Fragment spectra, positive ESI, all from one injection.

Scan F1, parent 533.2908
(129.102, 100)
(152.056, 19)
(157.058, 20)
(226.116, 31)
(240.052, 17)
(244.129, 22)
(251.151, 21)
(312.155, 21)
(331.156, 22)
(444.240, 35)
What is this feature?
Not annotated. It comes off at 0.8 min.

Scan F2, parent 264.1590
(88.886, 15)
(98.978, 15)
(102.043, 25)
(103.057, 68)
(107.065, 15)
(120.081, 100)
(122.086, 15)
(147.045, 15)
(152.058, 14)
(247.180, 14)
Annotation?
Likely formula C15H21NO3 ([M+H]+, ion C15H22NO3+). Some main peaks are unassigned, so the spectrum may be mixed. It comes off at 5.2 min.

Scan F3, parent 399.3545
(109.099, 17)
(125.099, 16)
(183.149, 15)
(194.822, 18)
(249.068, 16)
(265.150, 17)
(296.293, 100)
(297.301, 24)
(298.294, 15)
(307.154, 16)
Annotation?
Best ion formula, uncertain: C23H47N2O3+. A better scan would help confirm this. Some main peaks are unassigned, so the spectrum may be mixed. It comes off at 6.8 min.

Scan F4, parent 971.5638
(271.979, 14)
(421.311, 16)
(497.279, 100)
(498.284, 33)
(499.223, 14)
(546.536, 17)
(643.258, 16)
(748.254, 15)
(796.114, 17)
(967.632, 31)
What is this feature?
Best ion formula, uncertain: C56H86NaO8P2+. This ion alone may not settle the call. (p = 0.72). It comes off at 8.4 min.

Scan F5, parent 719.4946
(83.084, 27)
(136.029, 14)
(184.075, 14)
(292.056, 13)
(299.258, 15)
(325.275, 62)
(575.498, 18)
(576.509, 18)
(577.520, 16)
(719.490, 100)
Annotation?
Small ions: 83.084 C6H11+. It comes off at 8.7 min.

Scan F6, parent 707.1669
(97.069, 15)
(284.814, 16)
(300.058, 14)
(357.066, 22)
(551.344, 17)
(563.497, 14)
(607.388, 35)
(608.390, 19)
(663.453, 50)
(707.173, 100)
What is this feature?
Unknown. It comes off at 10.1 min.

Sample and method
Source given for the study: Homo sapiens
Mass spectrometer: maXis
Preparation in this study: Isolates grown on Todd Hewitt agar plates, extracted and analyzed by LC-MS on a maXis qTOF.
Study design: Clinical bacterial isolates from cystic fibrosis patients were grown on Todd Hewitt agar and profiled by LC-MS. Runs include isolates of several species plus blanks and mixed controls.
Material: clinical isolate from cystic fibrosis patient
Medium: Todd Hewitt agar
Dataset: CF Strains Todd Hewitt Agar
MassIVE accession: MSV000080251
